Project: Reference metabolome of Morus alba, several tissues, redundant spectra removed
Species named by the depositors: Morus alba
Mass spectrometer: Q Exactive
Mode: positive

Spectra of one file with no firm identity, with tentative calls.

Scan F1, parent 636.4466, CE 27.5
67.055 [24%] "C5H7+"
69.071 [29%] "C5H9+"
79.055 [31%] "C6H7+"
81.071 [20%] "C6H9+"
91.055 [24%] "C7H7+"
93.070 [28%] "C7H9+"
95.086 [24%] "C7H11+"
105.070 [24%] "C8H9+"
107.050 [71%] "C7H7O+"
107.086 [22%] "C8H11+"
149.096 [36%] "C10H13O+"
273.185 [21%] "C18H25O2+"
275.202 [21%] "C18H27O2+"
291.195 [100%] "C18H27O3+"
Interpretation: Likely formula C36H58O8 ([M+NH4]+, ion C36H62NO8+). Estimated probability 0.76.

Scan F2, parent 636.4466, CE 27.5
67.055 [31%] "C5H7+"
69.071 [40%] "C5H9+"
79.055 [38%] "C6H7+"
81.071 [30%] "C6H9+"
91.055 [34%] "C7H7+"
93.070 [34%] "C7H9+"
95.086 [25%] "C7H11+"
105.070 [32%] "C8H9+"
107.050 [60%] "C7H7O+"
107.086 [34%] "C8H11+"
149.096 [33%] "C10H13O+"
273.185 [27%] "C18H25O2+"
275.201 [39%] "C18H27O2+"
291.195 [100%] "C18H27O3+"
Interpretation: Likely formula C36H58O8 ([M+NH4]+, ion C36H62NO8+). Estimated probability 0.77.

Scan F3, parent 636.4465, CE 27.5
67.055 [52%] "C5H7+"
69.071 [31%] "C5H9+"
79.055 [35%] "C6H7+"
81.071 [30%] "C6H9+"
91.055 [27%] "C7H7+"
93.070 [38%] "C7H9+"
95.086 [23%] "C7H11+"
105.070 [25%] "C8H9+"
107.049 [63%] "C7H7O+"
119.086 [21%] "C9H11+"
149.096 [41%] "C10H13O+"
273.184 [24%] "C18H25O2+"
275.201 [27%] "C18H27O2+"
291.195 [100%] "C18H27O3+"
Interpretation: Likely formula C36H58O8 ([M+NH4]+, ion C36H62NO8+). Estimated probability 0.76.

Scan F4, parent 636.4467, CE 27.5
55.055 [30%] "C4H7+"
67.055 [34%] "C5H7+"
69.071 [34%] "C5H9+"
79.055 [46%] "C6H7+"
81.071 [43%] "C6H9+"
91.055 [31%] "C7H7+"
93.070 [41%] "C7H9+"
95.086 [44%] "C7H11+"
105.070 [33%] "C8H9+"
107.050 [59%] "C7H7O+"
107.086 [33%] "C8H11+"
273.185 [29%] "C18H25O2+"
275.201 [35%] "C18H27O2+"
291.196 [100%] "C18H27O3+"
Interpretation: Likely formula C36H58O8 ([M+NH4]+, ion C36H62NO8+). Estimated probability 0.76.

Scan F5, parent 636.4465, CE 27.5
67.055 [33%] "C5H7+"
69.071 [28%] "C5H9+"
79.055 [40%] "C6H7+"
81.071 [31%] "C6H9+"
91.055 [35%] "C7H7+"
93.070 [34%] "C7H9+"
95.050 [21%] "C6H7O+"
95.086 [34%] "C7H11+"
107.049 [62%] "C7H7O+"
107.086 [25%] "C8H11+"
119.086 [23%] "C9H11+"
149.096 [38%] "C10H13O+"
202.159 [20%] "C14H20N+"
291.195 [100%] "C18H27O3+"
Interpretation: Ion formula probably C36H62NO8+. Estimated probability 0.77.

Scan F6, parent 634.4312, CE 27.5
67.055 [45%] "C5H7+"
69.071 [41%] "C5H9+"
79.055 [37%] "C6H7+"
81.071 [31%] "C6H9+"
91.055 [42%] "C7H7+"
93.070 [43%] "C7H9+"
95.086 [33%] "C7H11+"
105.070 [41%] "C8H9+"
107.050 [95%] "C7H7O+"
119.086 [34%] "C9H11+"
135.081 [36%] "C9H11O+"
149.096 [38%] "C10H13O+"
273.185 [89%] "C18H25O2+"
291.195 [100%] "C18H27O3+"
Interpretation: Likely formula C36H56O8 ([M+NH4]+, ion C36H60NO8+). Estimated probability 0.85.

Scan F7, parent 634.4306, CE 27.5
55.055 [13%] "C4H7+"
67.055 [24%] "C5H7+"
69.071 [18%] "C5H9+"
79.055 [27%] "C6H7+"
81.070 [19%] "C6H9+"
91.055 [27%] "C7H7+"
93.070 [21%] "C7H9+"
95.086 [16%] "C7H11+"
105.070 [17%] "C8H9+"
107.049 [46%] "C7H7O+"
119.086 [15%] "C9H11+"
149.096 [26%] "C10H13O+"
273.184 [23%] "C18H25O2+"
291.195 [100%] "C18H27O3+"
Interpretation: Likely formula C36H56O8 ([M+NH4]+, ion C36H60NO8+). Estimated probability 0.86.

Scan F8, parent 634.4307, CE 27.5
67.055 [33%] "C5H7+"
69.071 [33%] "C5H9+"
79.055 [45%] "C6H7+"
91.055 [41%] "C7H7+"
93.070 [42%] "C7H9+"
95.086 [31%] "C7H11+"
105.070 [30%] "C8H9+"
107.049 [85%] "C7H7O+"
107.086 [28%] "C8H11+"
119.086 [27%] "C9H11+"
135.081 [25%] "C9H11O+"
149.096 [35%] "C10H13O+"
273.185 [64%] "C18H25O2+"
291.195 [100%] "C18H27O3+"
Interpretation: Likely formula C36H56O8 ([M+NH4]+, ion C36H60NO8+). Estimated probability 0.85.

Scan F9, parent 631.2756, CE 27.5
122.060 [16%] "C7H8NO+"
140.071 [24%] "C7H10NO2+"
146.060 [14%] "C9H8NO+"
172.039 [14%] "C10H6NO2+"
174.055 [14%] "C10H8NO2+"
204.065 [26%] "C11H10NO3+"
287.139 [25%] "C16H19N2O3+"
313.118 [29%]
398.150 [15%] "C24H20N3O3+"
399.158 [23%] "C24H21N3O3+•"
400.166 [34%] "C24H22N3O3+"
458.171 [44%] "C26H24N3O5+ (loss of C8H15NO3)"
459.178 [28%] "C23H27N2O8+ (loss of C11H12N2)"
599.250 [100%] "C33H35N4O7+ (loss of CH4O)"
Interpretation: [M+H]+ of C34H38N4O8; a weak lead is C=CC1=C(C)C(=Cc2[nH]c(C3c4[nH]c(CC5NC(=O)C(C)=C5CCO)c(C)c4C(=O)C3C(=O)OC)c(CCC(=O)O)c2C)NC1=O or something close to it. Likely class: Tetrapyrroles and derivatives. Estimated probability 0.51.
Possible structures for C34H38N4O8 [M+H]+ (probability): C=CC1=C(C)C(=Cc2[nH]c(C3c4[nH]c(CC5NC(=O)C(C)=C5CCO)c(C)c4C(=O)C3C(=O)OC)c(CCC(=O)O)c2C)NC1=O 0.38; C=CC1=C(C)C(c2[nH]c(C3c4[nH]c(Cc5[nH]c(C=O)c(C)c5CCO)c(C)c4C(=O)C3C(=O)OC)c(CCC(=O)O)c2C)NC1=O 0.06; other 0.56

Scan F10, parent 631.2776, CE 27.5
122.060 [29%] "C7H8NO+"
140.071 [48%] "C7H10NO2+"
146.060 [19%] "C9H8NO+"
172.039 [22%] "C10H6NO2+"
174.055 [22%] "C10H8NO2+"
204.066 [43%] "C11H10NO3+"
287.139 [34%] "C16H19N2O3+"
313.118 [44%] "C17H17N2O4+"
398.149 [19%]
399.158 [31%] "C24H21N3O3+•"
400.166 [38%] "C24H22N3O3+"
458.171 [54%] "C26H24N3O5+ (loss of C8H15NO3)"
459.178 [34%] "C23H27N2O8+ (loss of C11H12N2)"
599.250 [100%] "C33H35N4O7+ (loss of CH4O)"
Interpretation: [M+H]+ of C34H38N4O8; a weak lead is C=CC1=C(C)C(=Cc2[nH]c(C3c4[nH]c(CC5NC(=O)C(C)=C5CCO)c(C)c4C(=O)C3C(=O)OC)c(CCC(=O)O)c2C)NC1=O or something close to it. Likely class: Tetrapyrroles and derivatives. Estimated probability 0.51.
Possible structures for C34H38N4O8 [M+H]+ (probability): C=CC1=C(C)C(=Cc2[nH]c(C3c4[nH]c(CC5NC(=O)C(C)=C5CCO)c(C)c4C(=O)C3C(=O)OC)c(CCC(=O)O)c2C)NC1=O 0.38; C=CC1=C(C)C(c2[nH]c(C3c4[nH]c(Cc5[nH]c(C=O)c(C)c5CCO)c(C)c4C(=O)C3C(=O)OC)c(CCC(=O)O)c2C)NC1=O 0.06; other 0.56

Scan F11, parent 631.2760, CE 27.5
122.060 [21%] "C7H8NO+"
140.071 [36%] "C7H10NO2+"
174.055 [18%] "C10H8NO2+"
204.066 [29%] "C11H10NO3+"
263.118 [25%] "C17H15N2O+"
287.139 [35%] "C16H19N2O3+"
313.118 [32%]
369.145 [21%] "C20H21N2O5+"
398.149 [18%] "C21H22N2O6+•"
399.158 [23%] "C24H21N3O3+•"
400.166 [36%] "C24H22N3O3+"
458.171 [49%] "C26H24N3O5+ (loss of C8H15NO3)"
459.179 [27%] "C26H25N3O5+•"
599.250 [100%] "C33H35N4O7+ (loss of CH4O)"
Interpretation: [M+H]+ of C34H38N4O8; a weak lead is C=CC1=C(C)C(=Cc2[nH]c(C3c4[nH]c(CC5NC(=O)C(C)=C5CCO)c(C)c4C(=O)C3C(=O)OC)c(CCC(=O)O)c2C)NC1=O or something close to it. Likely class: Tetrapyrroles and derivatives. Estimated probability 0.51.
Possible structures for C34H38N4O8 [M+H]+ (probability): C=CC1=C(C)C(=Cc2[nH]c(C3c4[nH]c(CC5NC(=O)C(C)=C5CCO)c(C)c4C(=O)C3C(=O)OC)c(CCC(=O)O)c2C)NC1=O 0.38; C=CC1=C(C)C(c2[nH]c(C3c4[nH]c(Cc5[nH]c(C=O)c(C)c5CCO)c(C)c4C(=O)C3C(=O)OC)c(CCC(=O)O)c2C)NC1=O 0.06; other 0.56

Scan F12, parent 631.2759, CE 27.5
124.076 [48%] "C7H10NO+"
146.060 [21%] "C9H8NO+"
172.039 [24%] "C10H6NO2+"
174.055 [20%] "C10H8NO2+"
204.066 [41%] "C11H10NO3+"
243.113 [17%] "C14H15N2O2+"
297.123 [26%] "C17H17N2O3+"
303.134 [54%] "C16H19N2O4+"
415.152 [18%] "C21H23N2O7+"
416.160 [21%] "C24H22N3O4+"
458.171 [19%] "C26H24N3O5+ (loss of C8H15NO3)"
474.166 [36%] "C26H24N3O6+ (loss of C8H15NO2)"
475.174 [25%] "C26H25N3O6+•"
599.250 [100%] "C33H35N4O7+ (loss of CH4O)"
Interpretation: [M+H]+ of C34H38N4O8; a weak lead is C=CC1=C(C)C(=Cc2[nH]c(C3c4[nH]c(CC5NC(=O)C(C)=C5CCO)c(C)c4C(=O)C3C(=O)OC)c(CCC(=O)O)c2C)NC1=O or something close to it. Likely class: Tetrapyrroles and derivatives. Estimated probability 0.50.
Possible structures for C34H38N4O8 [M+H]+ (probability): C=CC1=C(C)C(=Cc2[nH]c(C3c4[nH]c(CC5NC(=O)C(C)=C5CCO)c(C)c4C(=O)C3C(=O)OC)c(CCC(=O)O)c2C)NC1=O 0.40; C=CC1=C(C)C(c2[nH]c(C3c4[nH]c(Cc5[nH]c(C=O)c(C)c5CCO)c(C)c4C(=O)C3C(=O)OC)c(CCC(=O)O)c2C)NC1=O 0.03; other 0.57

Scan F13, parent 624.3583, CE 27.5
57.034 [10%] "C3H5O+"
69.034 [6%] "C4H5O+"
73.029 [21%] "C3H5O2+"
81.071 [7%] "C6H9+"
85.029 [11%] "C4H5O2+"
95.086 [6%] "C7H11+"
97.029 [6%] "C5H5O2+"
250.253 [28%] "C17H32N+"
252.233 [9%] "C16H30NO+"
268.263 [19%] "C17H34NO+"
312.253 [22%] "C18H34NO3+"
330.264 [47%] "C18H36NO4+"
492.317 [15%] "C24H46NO9+ (loss of C5H8O4)"
624.359 [100%] "C29H54NO13+ precursor"
Interpretation: Ion formula probably C29H54NO13+. Estimated probability 0.63.

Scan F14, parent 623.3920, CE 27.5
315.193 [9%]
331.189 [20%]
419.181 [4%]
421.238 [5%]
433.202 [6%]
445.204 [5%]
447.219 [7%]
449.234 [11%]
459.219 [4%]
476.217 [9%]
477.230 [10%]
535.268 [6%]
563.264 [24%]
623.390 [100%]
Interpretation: Not annotated.

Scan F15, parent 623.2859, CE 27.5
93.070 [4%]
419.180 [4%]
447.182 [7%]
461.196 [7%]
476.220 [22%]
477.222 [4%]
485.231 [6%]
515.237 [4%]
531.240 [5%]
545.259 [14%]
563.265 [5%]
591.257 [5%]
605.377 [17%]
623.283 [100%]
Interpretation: Losses from the precursor: C2H4O2 to 563.265. Low-mass fragments fit 93.070 C7H9+.

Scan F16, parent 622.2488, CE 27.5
81.034 [6%] "C5H5O+"
91.055 [12%] "C7H7+"
97.029 [4%] "C5H5O2+"
119.049 [14%] "C8H7O+"
123.044 [4%] "C7H7O2+"
128.062 [4%]
137.060 [5%] "C8H9O2+"
143.086 [7%] "C11H11+"
149.060 [79%] "C9H9O2+"
163.076 [6%] "C10H11O2+"
171.080 [14%] "C12H11O+"
203.107 [83%] "C13H15O2+"
207.101 [13%] "C12H15O3+"
221.117 [100%] "C13H17O3+"
Interpretation: Ion formula probably C30H40NO13+. Estimated probability 0.77.

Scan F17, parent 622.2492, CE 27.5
128.062 [8%]
143.086 [18%] "C11H11+"
149.060 [4%] "C9H9O2+"
161.023 [8%] "C9H5O3+"
171.080 [39%] "C12H11O+"
185.096 [5%] "C13H13O+"
203.107 [100%] "C13H15O2+"
339.159 [5%] "C21H23O4+"
Interpretation: Likely formula C30H36O13 ([M+NH4]+, ion C30H40NO13+). Estimated probability 0.84.

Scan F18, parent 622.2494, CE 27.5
147.044 [11%] "C9H7O2+"
147.080 [22%] "C10H11O+"
171.080 [9%] "C12H11O+"
189.091 [100%] "C12H13O2+"
Interpretation: Ion formula probably C30H40NO13+. Estimated probability 0.80.

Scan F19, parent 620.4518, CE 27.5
67.055 [37%] "C5H7+"
69.070 [26%] "C5H9+"
79.055 [30%] "C6H7+"
81.071 [32%] "C6H9+"
91.055 [20%] "C7H7+"
93.070 [49%] "C7H9+"
105.070 [30%] "C8H9+"
107.086 [23%] "C8H11+"
119.086 [30%] "C9H11+"
135.080 [26%] "C9H11O+"
203.128 [21%] "C10H19O4+"
275.200 [100%] "C18H27O2+"
293.209 [63%]
561.250 [19%]
Interpretation: Ion formula probably C36H62NO7+. Estimated probability 0.81.

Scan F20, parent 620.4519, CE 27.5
55.055 [22%] "C4H7+"
67.055 [50%] "C5H7+"
69.071 [33%] "C5H9+"
79.055 [45%] "C6H7+"
81.070 [36%] "C6H9+"
91.055 [39%] "C7H7+"
93.070 [44%] "C7H9+"
95.086 [36%] "C7H11+"
105.070 [31%] "C8H9+"
107.086 [27%] "C8H11+"
119.086 [31%] "C9H11+"
133.101 [27%] "C10H13+"
275.200 [100%] "C18H27O2+"
293.211 [50%] "C18H29O3+"
Interpretation: Ion formula probably C36H62NO7+. Estimated probability 0.81.

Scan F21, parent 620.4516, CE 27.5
55.055 [17%] "C4H7+"
67.055 [32%] "C5H7+"
69.071 [28%] "C5H9+"
79.055 [34%] "C6H7+"
81.071 [34%] "C6H9+"
91.055 [25%] "C7H7+"
93.070 [39%] "C7H9+"
95.086 [22%] "C7H11+"
105.070 [29%] "C8H9+"
107.086 [18%] "C8H11+"
119.086 [26%] "C9H11+"
133.101 [19%] "C10H13+"
275.201 [100%] "C18H27O2+"
293.211 [37%] "C18H29O3+"
Interpretation: Ion formula probably C36H62NO7+. Estimated probability 0.81.

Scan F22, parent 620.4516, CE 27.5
67.055 [42%] "C5H7+"
69.071 [45%] "C5H9+"
79.055 [47%] "C6H7+"
81.071 [47%] "C6H9+"
91.055 [39%] "C7H7+"
93.070 [56%] "C7H9+"
95.086 [27%] "C7H11+"
105.070 [37%] "C8H9+"
107.049 [29%] "C7H7O+"
119.086 [29%] "C9H11+"
133.101 [27%] "C10H13+"
135.080 [25%] "C9H11O+"
275.200 [100%] "C18H27O2+"
293.211 [36%] "C18H29O3+"
Interpretation: Ion formula probably C36H62NO7+. Estimated probability 0.81.

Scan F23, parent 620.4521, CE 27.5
67.055 [32%] "C5H7+"
69.071 [43%] "C5H9+"
79.055 [52%] "C6H7+"
81.070 [48%] "C6H9+"
83.050 [22%] "C5H7O+"
91.055 [43%] "C7H7+"
93.071 [40%] "C7H9+"
105.070 [37%] "C8H9+"
119.086 [33%] "C9H11+"
133.102 [29%] "C10H13+"
135.081 [21%] "C9H11O+"
275.201 [100%] "C18H27O2+"
293.211 [76%] "C18H29O3+"
561.247 [31%]
Interpretation: Ion formula probably C36H62NO7+. Estimated probability 0.81.

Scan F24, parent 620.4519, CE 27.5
67.055 [43%] "C5H7+"
69.071 [28%] "C5H9+"
79.055 [55%] "C6H7+"
83.086 [23%] "C6H11+"
91.055 [79%] "C7H7+"
93.070 [43%] "C7H9+"
95.086 [25%] "C7H11+"
105.070 [70%] "C8H9+"
107.086 [100%] "C8H11+"
109.101 [44%] "C8H13+"
149.096 [33%] "C10H13O+"
275.200 [57%]
527.545 [26%]
602.418 [28%] "C36H58O7+•"
Interpretation: Ion formula probably C36H62NO7+. Estimated probability 0.75.

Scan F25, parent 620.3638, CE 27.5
67.055 [52%] "C5H7+"
69.034 [43%] "C4H5O+"
79.055 [35%] "C6H7+"
81.034 [38%] "C5H5O+"
81.071 [50%] "C6H9+"
93.070 [42%] "C7H9+"
95.086 [40%] "C7H11+"
97.029 [39%] "C5H5O2+"
99.045 [70%] "C5H7O2+"
107.086 [25%] "C8H11+"
109.029 [38%] "C6H5O2+"
121.102 [23%] "C9H13+"
127.039 [100%] "C6H7O3+"
423.274 [25%] "C24H39O6+ (loss of C6H15NO6)"
Interpretation: [M+NH4]+ of C30H50O12; a weak lead is CCC=CCC=CCC=CCCCCCCCC(=O)OCC1OC(CO)(OC2OC(CO)C(O)C(O)C2O)C(O)C1O or something close to it. Estimated probability 0.51.
Possible structures for C30H50O12 [M+NH4]+ (probability): CCC=CCC=CCC=CCCCCCCCC(=O)OCC1OC(CO)(OC2OC(CO)C(O)C(O)C2O)C(O)C1O 0.08; CCC=CCC=CCC=CCCCCCCCC(=O)OCC1OC(OC2(CO)OC(CO)C(O)C2O)C(O)C(O)C1O 0.07; CCC=CCC=CCC=CCCCCCCCC(=O)OCC1(OC2OC(CO)C(O)C(O)C2O)OC(CO)C(O)C1O 0.07; other 0.78

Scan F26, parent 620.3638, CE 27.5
67.055 [51%] "C5H7+"
69.034 [41%] "C4H5O+"
79.055 [33%] "C6H7+"
81.034 [42%] "C5H5O+"
81.071 [57%] "C6H9+"
93.070 [37%] "C7H9+"
95.086 [45%] "C7H11+"
97.029 [40%] "C5H5O2+"
99.045 [64%] "C5H7O2+"
109.029 [41%] "C6H5O2+"
109.102 [23%] "C8H13+"
127.039 [100%] "C6H7O3+"
261.222 [22%] "C18H29O+"
423.274 [25%] "C24H39O6+ (loss of C6H15NO6)"
Interpretation: [M+NH4]+ of C30H50O12; a weak lead is CCC=CCC=CCC=CCCCCCCCC(=O)OCC1OC(CO)(OC2OC(CO)C(O)C(O)C2O)C(O)C1O or something close to it. Estimated probability 0.51.
Possible structures for C30H50O12 [M+NH4]+ (probability): CCC=CCC=CCC=CCCCCCCCC(=O)OCC1OC(CO)(OC2OC(CO)C(O)C(O)C2O)C(O)C1O 0.08; CCC=CCC=CCC=CCCCCCCCC(=O)OCC1OC(OC2(CO)OC(CO)C(O)C2O)C(O)C(O)C1O 0.07; CCC=CCC=CCC=CCCCCCCCC(=O)OCC1(OC2OC(CO)C(O)C(O)C2O)OC(CO)C(O)C1O 0.07; other 0.78

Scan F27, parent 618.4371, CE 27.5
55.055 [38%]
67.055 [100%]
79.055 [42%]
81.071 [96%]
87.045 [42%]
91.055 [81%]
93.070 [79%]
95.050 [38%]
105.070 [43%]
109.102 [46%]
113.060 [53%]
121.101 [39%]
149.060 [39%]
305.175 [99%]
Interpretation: Low-mass fragments fit 121.101 C9H13+, 113.060 C6H9O2+, 105.070 C8H9+, 95.050 C6H7O+, 93.070 C7H9+, 91.055 C7H7+, 87.045 C4H7O2+, 79.055 C6H7+. Commonly read as 91.055 (benzyl or tropylium), though other structures fit.

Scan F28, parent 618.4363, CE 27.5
67.055 [36%] "C5H7+"
69.071 [32%] "C5H9+"
79.055 [41%] "C6H7+"
81.071 [46%] "C6H9+"
91.055 [34%] "C7H7+"
93.070 [51%] "C7H9+"
95.086 [28%] "C7H11+"
105.070 [36%] "C8H9+"
107.050 [27%] "C7H7O+"
119.086 [29%] "C9H11+"
135.081 [24%] "C9H11O+"
275.200 [100%] "C18H27O2+"
291.195 [59%]
293.211 [34%] "C18H29O3+"
Interpretation: Likely formula C36H56O7 ([M+NH4]+, ion C36H60NO7+). Estimated probability 0.81.

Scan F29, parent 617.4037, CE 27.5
55.019 [23%] "C3H3O+"
67.055 [38%] "C5H7+"
69.071 [26%] "C5H9+"
79.055 [30%] "C6H7+"
81.070 [29%] "C6H9+"
83.050 [22%] "C5H7O+"
91.055 [26%] "C7H7+"
93.070 [33%] "C7H9+"
95.086 [25%] "C7H11+"
107.049 [50%] "C7H7O+"
111.044 [40%] "C6H7O2+"
149.096 [28%] "C10H13O+"
273.185 [24%] "C18H25O2+"
291.195 [100%] "C18H27O3+"
Interpretation: Ion formula probably C36H57O8+. Estimated probability 0.63.
